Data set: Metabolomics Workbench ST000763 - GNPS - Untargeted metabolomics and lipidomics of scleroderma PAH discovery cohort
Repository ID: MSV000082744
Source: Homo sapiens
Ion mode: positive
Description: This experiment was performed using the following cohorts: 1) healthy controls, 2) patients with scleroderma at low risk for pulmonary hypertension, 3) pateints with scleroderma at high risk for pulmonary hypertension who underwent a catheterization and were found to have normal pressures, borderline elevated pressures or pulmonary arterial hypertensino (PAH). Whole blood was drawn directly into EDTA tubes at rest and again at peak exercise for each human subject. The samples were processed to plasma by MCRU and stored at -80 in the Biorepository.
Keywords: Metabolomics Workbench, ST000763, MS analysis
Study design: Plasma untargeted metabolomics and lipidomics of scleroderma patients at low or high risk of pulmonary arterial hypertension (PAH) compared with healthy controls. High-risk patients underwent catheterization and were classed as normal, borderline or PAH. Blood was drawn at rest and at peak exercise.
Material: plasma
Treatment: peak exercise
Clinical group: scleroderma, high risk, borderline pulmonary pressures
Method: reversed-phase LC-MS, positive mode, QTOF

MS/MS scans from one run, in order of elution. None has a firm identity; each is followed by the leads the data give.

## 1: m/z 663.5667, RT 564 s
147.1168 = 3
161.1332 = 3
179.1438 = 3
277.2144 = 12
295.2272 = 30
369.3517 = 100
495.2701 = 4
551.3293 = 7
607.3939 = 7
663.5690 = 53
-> C45H75O3+; most likely C45H74O3 as [M+H]+. No structure assigned. Confidence 0.99.
Peak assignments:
  663.5690 = C45H75O3+ (precursor)
  369.3517 = C27H45+
  295.2272 = C18H31O3+
Possible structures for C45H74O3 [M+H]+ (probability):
  CCCCCc1oc(CCCCCCC(=O)OC2CCC3(C)C(=CCC4C3CCC3(C)C(C(C)CCCC(C)C)CCC43)C2)c(C)c1C, p=14%
  something else, p=86%

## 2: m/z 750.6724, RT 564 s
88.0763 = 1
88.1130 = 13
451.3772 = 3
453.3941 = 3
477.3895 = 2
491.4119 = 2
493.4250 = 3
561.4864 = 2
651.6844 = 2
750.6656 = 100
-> Low-mass fragments fit 88.1130 C5H14N+, 88.0763 C4H10NO+.

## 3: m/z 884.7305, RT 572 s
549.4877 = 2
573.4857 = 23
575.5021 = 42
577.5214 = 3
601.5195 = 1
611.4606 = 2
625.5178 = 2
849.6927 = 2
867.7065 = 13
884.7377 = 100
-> Ion formula probably C55H98NO7+.
Peak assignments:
  884.7377 = C55H98NO7+ (precursor)
  867.7065 = C55H95O7+ (loss of NH3)
  625.5178 = C41H69O4+
  577.5214 = C37H69O4+
  575.5021 = C37H67O4+
  573.4857 = C37H65O4+
  549.4877 = C35H65O4+

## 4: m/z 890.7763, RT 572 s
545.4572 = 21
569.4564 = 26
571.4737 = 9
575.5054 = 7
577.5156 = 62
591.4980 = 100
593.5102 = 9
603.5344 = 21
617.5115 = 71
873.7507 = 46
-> Ion formula probably C55H104NO7+.
Peak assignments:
  873.7507 = C55H101O7+ (loss of NH3)
  617.5115 = C39H69O5+
  603.5344 = C39H71O4+
  591.4980 = C37H67O5+
  575.5054 = C37H67O4+
  545.4572 = C35H61O4+

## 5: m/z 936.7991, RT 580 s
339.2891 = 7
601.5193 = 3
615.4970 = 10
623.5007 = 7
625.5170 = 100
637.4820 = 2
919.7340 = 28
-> C60H106NO6+; most likely C60H102O6 as [M+NH4]+. No structure assigned. Confidence 0.81.
Peak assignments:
  625.5170 = C41H69O4+
  623.5007 = C41H67O4+
  615.4970 = C39H67O5+
  339.2891 = C21H39O3+

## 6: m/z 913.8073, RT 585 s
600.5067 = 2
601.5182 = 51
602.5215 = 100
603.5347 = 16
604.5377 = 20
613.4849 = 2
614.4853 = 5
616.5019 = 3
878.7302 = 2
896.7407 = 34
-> The ion is C58H106NO6+. The selected precursor is its M+1 isotope peak.

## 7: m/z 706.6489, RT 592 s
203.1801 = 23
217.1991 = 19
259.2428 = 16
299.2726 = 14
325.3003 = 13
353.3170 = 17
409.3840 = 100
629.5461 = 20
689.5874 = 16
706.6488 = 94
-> C48H84NO2+; most likely C48H80O2 as [M+NH4]+. No structure assigned. A better scan would help confirm this. Confidence 0.73.
Peak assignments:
  706.6488 = C48H84NO2+ (precursor)
  409.3840 = C30H49+
  299.2726 = C22H35+
  259.2428 = C19H31+
  203.1801 = C15H23+
Possible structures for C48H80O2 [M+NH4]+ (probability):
  CCCCCC=CCC=CCCCCCCCCCC(=O)OC1CCC2(C)C(=CCC3C2CCC2(C)C(C(C)C=CC(C)C(C)C)CCC32)C1, p=33%
  C=C(C)C1CCC2(C)CCC3(C)C(CCC4C5(C)CCC(OC(=O)CCCCCCCC=CCC=CCCCCC)C(C)(C)C5CCC43C)C12, p=5%
  SE 28:1/20:3, CCCCCC=CCC=CCC=CCCCCCCC(=O)OC1CCC2(C)C(=CCC3C2CCC2(C)C(C(C)CCC(C)C(C)C)CCC32)C1, p=3%
  something else, p=59%

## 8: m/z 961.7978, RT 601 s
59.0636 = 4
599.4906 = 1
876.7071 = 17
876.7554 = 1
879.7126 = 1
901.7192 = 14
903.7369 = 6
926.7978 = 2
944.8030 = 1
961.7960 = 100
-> Ion formula probably C61H105N2O6+. This ion alone may not settle the call. Confidence 0.64.
Peak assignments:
  961.7960 = C61H105N2O6+ (precursor)
  903.7369 = C58H97NO6+•
  901.7192 = C58H95NO6+•
  876.7071 = C56H94NO6+ (loss of C5H11N)

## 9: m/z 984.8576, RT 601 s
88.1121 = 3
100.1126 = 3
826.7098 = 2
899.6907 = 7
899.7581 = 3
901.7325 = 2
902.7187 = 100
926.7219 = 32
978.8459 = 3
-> Ion formula probably C60H115NNaO7+. This ion alone may not settle the call.

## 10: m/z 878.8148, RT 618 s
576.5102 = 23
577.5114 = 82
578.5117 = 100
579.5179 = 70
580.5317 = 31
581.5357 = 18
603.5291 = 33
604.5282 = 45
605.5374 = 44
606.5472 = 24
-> The ion is C55H108NO6+.

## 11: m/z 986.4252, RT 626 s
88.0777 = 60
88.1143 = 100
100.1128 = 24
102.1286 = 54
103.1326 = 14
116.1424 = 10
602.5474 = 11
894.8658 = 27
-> Low-mass fragments fit 102.1286 C6H16N+, 100.1128 C6H14N+.

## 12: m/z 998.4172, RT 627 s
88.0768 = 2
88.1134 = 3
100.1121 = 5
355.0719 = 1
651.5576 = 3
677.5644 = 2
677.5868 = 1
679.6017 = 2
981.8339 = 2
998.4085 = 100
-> Low-mass fragments fit 100.1121 C6H14N+, 88.0768 C4H10NO+.

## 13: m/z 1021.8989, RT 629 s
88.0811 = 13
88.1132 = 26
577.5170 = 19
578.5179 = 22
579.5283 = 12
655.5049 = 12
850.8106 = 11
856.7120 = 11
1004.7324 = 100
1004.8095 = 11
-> Ion formula probably C66H118NO6+. The selected precursor is its M+1 isotope peak.

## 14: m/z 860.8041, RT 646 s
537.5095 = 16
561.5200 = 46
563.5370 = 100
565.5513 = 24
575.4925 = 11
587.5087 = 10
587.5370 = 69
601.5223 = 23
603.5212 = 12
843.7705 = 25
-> The ion is C55H106NO5+. A better scan would help confirm this.

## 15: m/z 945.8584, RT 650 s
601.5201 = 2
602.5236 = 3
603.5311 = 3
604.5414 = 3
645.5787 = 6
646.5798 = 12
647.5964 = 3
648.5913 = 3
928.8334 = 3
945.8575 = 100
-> Ion formula probably C59H113N2O6+. This ion alone may not settle the call. Confidence 0.86.
Peak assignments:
  945.8575 = C59H113N2O6+ (precursor)
  928.8334 = C59H110NO6+ (loss of NH3)
  648.5913 = C41H78NO4+
  646.5798 = C41H76NO4+
  645.5787 = C37H77N2O6+
  603.5311 = C34H71N2O6+
  601.5201 = C39H69O4+
